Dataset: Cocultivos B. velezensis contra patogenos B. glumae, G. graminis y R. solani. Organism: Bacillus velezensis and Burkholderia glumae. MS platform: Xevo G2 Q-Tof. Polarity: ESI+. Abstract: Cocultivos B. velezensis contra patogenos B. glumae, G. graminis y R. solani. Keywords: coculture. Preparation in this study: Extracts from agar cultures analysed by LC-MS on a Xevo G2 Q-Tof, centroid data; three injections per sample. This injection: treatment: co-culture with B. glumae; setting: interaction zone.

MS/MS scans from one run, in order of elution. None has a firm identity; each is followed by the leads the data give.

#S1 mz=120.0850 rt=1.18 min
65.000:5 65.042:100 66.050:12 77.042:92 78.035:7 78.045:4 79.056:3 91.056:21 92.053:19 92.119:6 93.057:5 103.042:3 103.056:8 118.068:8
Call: The ion is C5H14NS+. This scan alone may not settle the call.

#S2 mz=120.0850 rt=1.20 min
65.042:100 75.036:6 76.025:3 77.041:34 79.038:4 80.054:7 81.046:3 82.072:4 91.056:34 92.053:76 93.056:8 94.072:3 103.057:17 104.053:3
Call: Tentative composition C5H14NS+. This scan alone may not settle the call. Some main peaks are unassigned, so the spectrum may be mixed.

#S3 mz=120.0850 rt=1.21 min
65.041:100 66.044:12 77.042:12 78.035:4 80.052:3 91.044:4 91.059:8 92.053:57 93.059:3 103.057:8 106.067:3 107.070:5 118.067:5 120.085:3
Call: Tentative composition C5H14NS+. This scan alone may not settle the call. Some main peaks are unassigned, so the spectrum may be mixed.

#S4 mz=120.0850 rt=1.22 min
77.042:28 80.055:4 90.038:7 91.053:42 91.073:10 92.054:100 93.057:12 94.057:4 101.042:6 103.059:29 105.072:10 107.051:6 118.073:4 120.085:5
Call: Likely formula C5H13NS ([M+H]+, ion C5H14NS+).
Peak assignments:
- 77.042 = C3H9S+ (C2H5N lost)
- 90.038 = C3H8NS+ (C2H6 lost)
- 92.054 = C3H10NS+ (C2H4 lost)
- 120.085 = C5H14NS+ precursor

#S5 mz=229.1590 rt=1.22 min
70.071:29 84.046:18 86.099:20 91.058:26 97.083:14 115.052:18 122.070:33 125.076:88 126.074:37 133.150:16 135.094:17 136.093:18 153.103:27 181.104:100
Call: Formula: undetermined. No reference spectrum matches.

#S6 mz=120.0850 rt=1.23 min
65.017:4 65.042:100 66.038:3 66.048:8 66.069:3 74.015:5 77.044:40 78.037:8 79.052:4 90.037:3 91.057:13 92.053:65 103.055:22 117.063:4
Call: Tentative composition C5H14NS+. This scan alone may not settle the call. Some main peaks are unassigned, so the spectrum may be mixed.

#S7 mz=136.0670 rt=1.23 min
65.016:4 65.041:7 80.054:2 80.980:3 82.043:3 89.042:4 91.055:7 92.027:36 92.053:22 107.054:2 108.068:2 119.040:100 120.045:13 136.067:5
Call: Neutral losses: NH3 to 119.040. Formula: undetermined. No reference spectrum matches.

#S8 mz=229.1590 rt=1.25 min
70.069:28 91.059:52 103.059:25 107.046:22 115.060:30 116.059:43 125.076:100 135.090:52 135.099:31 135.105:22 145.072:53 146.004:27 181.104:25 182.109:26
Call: Formula: undetermined. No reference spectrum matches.

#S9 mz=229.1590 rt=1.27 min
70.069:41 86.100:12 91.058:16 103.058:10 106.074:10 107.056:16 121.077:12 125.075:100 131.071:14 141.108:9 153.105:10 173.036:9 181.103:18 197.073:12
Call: Formula: undetermined. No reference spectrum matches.

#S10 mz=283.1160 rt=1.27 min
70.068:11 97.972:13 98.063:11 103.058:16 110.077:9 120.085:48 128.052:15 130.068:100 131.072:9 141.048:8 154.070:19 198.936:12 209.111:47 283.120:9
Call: Formula: undetermined. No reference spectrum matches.

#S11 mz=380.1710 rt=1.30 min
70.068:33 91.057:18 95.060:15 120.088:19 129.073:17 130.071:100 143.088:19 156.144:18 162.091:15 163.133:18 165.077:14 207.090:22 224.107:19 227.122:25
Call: Small ions: 95.060 C5H7N2+. Formula: undetermined. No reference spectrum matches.

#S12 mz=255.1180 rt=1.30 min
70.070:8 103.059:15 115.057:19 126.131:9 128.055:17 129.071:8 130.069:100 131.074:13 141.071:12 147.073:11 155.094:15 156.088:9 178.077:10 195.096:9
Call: Small ions: 155.094 C6H11N4O+. Formula candidates: C12H19N2O2S+ 0.20. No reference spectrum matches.

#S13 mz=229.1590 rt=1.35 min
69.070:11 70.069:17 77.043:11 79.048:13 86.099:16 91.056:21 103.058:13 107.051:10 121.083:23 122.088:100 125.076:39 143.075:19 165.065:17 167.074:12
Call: Small ions: 69.070 C5H9+. Formula: undetermined. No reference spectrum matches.

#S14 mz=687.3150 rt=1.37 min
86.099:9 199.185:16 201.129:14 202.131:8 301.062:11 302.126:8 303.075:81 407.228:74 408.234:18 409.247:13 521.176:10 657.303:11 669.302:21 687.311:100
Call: Neutral losses: H2O to 669.302, CH2O to 657.303. Formula: undetermined. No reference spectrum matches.

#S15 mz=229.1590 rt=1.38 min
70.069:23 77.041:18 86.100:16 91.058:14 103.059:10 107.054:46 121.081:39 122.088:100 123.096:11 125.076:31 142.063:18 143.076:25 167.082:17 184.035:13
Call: Formula: undetermined. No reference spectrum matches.
